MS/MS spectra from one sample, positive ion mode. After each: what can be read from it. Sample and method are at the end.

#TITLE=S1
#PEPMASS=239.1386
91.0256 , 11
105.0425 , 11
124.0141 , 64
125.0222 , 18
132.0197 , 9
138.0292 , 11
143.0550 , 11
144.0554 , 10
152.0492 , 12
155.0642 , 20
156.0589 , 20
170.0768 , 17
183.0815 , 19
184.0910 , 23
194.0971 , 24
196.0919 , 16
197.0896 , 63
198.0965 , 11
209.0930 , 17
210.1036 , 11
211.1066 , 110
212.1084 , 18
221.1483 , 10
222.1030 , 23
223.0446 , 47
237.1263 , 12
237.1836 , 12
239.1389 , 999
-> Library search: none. No formula scored well. Precursor loses C2H4 to 211.1066. Eluted at 3.1 min.

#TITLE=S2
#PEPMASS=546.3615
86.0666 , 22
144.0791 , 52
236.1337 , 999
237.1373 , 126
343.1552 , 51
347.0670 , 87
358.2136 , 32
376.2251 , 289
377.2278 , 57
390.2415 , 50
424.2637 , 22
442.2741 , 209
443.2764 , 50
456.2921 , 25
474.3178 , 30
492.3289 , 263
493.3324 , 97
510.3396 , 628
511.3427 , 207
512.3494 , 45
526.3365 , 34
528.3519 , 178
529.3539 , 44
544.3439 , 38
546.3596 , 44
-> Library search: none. No formula scored well. Precursor loses 2 H2O to 510.3396, 3 H2O to 492.3289. Eluted at 3.4 min.

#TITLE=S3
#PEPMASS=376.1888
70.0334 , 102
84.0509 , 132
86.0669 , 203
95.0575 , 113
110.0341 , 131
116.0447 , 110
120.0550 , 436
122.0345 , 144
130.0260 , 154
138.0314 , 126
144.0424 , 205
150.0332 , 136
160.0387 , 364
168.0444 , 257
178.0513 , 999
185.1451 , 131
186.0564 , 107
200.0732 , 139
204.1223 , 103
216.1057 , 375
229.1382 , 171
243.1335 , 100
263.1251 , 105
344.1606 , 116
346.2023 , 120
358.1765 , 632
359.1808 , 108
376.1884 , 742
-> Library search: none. No formula scored well. Precursor loses H2O to 358.1765, CH4O to 344.1606. Small ions: 122.0345 C5H4N3O+, 120.0550 C6H6N3+, 110.0341 C4H4N3O+. Eluted at 3.0 min.

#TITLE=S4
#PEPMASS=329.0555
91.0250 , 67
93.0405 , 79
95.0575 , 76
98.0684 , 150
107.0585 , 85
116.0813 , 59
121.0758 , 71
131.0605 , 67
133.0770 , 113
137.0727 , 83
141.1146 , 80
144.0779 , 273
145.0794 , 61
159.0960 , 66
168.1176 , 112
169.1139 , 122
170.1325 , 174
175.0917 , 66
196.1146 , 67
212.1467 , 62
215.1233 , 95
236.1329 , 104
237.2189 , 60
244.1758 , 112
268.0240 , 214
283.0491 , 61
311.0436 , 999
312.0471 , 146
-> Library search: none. No formula scored well. Precursor loses H2O to 311.0436. Small ions: 131.0605 C8H7N2+, 121.0758 C7H9N2+, 116.0813 C4H10N3O+. Eluted at 3.5 min.

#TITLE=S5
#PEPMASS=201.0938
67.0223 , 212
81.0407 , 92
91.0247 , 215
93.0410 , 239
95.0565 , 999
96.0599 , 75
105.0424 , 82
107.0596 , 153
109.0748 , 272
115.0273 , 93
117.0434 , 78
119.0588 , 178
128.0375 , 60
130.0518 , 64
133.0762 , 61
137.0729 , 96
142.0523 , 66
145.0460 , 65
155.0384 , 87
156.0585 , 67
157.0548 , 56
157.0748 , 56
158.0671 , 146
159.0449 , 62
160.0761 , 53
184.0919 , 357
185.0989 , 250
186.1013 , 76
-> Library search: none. No formula scored well. Eluted at 3.3 min.

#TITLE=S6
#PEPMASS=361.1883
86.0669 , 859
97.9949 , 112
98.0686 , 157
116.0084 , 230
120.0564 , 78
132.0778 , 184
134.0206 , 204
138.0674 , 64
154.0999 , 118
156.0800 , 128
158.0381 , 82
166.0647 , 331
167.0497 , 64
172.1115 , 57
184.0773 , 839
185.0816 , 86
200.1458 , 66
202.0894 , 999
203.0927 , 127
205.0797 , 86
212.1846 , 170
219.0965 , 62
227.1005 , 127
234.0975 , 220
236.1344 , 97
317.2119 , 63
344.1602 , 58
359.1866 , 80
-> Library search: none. No formula scored well. Small ions: 172.1115 C12H14N+, 156.0800 C11H10N+. Eluted at 3.2 min.

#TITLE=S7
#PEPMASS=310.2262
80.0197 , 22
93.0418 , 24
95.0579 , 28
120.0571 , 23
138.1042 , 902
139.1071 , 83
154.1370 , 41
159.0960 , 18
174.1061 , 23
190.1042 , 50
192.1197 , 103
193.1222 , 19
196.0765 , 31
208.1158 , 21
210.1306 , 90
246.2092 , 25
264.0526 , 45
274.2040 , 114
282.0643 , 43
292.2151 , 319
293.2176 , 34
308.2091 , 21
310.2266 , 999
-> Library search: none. No formula scored well. Precursor loses H2O to 292.2151, 2 H2O to 274.2040. Eluted at 3.3 min.

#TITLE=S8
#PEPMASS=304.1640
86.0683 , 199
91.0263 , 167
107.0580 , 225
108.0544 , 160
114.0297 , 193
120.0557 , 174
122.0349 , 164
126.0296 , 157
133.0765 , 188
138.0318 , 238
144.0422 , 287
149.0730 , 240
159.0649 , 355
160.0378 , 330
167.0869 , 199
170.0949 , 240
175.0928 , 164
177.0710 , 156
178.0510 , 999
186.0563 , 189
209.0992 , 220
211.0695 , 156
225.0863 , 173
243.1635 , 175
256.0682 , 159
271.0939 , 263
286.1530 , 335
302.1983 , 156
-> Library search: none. No formula scored well. Precursor loses H2O to 286.1530. Small ions: 133.0765 C8H9N2+. Eluted at 3.1 min.

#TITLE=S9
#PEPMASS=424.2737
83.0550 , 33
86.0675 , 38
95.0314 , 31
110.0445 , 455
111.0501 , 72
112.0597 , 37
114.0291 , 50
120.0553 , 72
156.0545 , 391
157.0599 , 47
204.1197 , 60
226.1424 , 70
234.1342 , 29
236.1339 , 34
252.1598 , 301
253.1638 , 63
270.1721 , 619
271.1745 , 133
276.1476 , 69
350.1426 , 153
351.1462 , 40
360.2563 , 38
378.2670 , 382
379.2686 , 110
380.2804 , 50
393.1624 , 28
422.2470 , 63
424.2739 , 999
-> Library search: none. No formula scored well. Precursor loses CH2O2 to 378.2670. Small ions: 120.0553 C6H6N3+. Eluted at 3.3 min.

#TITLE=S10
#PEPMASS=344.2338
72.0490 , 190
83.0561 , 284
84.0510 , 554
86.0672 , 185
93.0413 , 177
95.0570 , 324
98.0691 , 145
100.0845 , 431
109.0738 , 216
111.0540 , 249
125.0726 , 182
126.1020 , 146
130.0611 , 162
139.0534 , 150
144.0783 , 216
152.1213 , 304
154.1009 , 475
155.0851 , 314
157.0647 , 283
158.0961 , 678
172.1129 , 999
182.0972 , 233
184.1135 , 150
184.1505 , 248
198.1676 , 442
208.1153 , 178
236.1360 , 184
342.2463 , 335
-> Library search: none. No formula scored well. Small ions: 172.1129 C12H14N+, 158.0961 C11H12N+, 155.0851 C12H11+, 126.1020 C6H12N3+. Eluted at 3.4 min.

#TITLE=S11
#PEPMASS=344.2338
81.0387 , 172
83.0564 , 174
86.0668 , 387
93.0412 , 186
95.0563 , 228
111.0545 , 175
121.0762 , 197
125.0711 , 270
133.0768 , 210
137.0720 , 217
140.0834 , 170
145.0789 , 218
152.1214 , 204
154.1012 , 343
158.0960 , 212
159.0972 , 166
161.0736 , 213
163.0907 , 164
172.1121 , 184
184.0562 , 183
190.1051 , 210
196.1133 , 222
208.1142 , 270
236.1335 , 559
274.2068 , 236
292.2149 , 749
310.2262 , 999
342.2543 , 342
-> Best ion formula, uncertain: C20H30N3O2+. Eluted at 3.4 min.

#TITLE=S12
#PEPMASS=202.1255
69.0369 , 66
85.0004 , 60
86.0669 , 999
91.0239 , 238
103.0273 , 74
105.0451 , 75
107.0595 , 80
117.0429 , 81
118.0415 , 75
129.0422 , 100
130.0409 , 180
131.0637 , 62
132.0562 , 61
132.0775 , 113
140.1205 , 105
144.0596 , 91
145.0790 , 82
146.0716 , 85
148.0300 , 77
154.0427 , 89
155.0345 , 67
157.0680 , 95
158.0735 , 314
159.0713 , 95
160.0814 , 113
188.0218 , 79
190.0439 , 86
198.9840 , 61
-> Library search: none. No formula scored well. Eluted at 3.2 min.

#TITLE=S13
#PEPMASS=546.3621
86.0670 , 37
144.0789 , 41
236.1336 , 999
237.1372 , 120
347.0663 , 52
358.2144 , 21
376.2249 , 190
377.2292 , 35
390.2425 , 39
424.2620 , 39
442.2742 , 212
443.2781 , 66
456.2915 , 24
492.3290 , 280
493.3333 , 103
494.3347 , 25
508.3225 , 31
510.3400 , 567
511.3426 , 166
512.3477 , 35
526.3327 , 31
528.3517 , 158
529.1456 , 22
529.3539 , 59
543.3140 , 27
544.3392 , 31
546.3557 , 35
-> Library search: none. No formula scored well. Precursor loses H2O to 528.3517, 2 H2O to 510.3400, 3 H2O to 492.3290. Eluted at 3.3 min.

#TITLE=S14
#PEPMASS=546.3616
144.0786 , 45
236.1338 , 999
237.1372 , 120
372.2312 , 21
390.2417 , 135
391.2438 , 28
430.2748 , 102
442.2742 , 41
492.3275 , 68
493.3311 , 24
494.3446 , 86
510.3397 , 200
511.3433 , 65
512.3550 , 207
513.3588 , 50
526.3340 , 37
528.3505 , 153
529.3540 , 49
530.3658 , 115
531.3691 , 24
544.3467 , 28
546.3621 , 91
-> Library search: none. No formula scored well. Precursor loses H2O to 528.3505, 2 H2O to 510.3397. Eluted at 3.5 min.

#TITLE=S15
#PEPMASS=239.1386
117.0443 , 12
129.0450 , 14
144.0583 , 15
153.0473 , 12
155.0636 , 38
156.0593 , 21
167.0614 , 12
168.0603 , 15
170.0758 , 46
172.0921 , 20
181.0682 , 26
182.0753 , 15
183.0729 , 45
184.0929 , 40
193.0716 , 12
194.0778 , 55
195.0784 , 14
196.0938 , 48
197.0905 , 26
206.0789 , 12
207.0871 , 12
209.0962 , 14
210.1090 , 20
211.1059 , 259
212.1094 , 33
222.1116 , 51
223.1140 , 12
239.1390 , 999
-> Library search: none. No formula scored well. Precursor loses NH3 to 222.1116, C2H4 to 211.1059. Eluted at 3.0 min.

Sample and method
Source: Cortinarius athabascus
Mass spectrometer: impact HD
Study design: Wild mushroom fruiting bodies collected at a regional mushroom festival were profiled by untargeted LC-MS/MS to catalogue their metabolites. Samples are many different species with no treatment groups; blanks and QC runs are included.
Run details: material: mushroom fruiting body tissue; extract: methanol; setting: wild collected, mushroom festival, rural
Title: Mount Pisgah Mushrooms 2019 Samples
Tags: Mushrooms, Mount Pisgah
MassIVE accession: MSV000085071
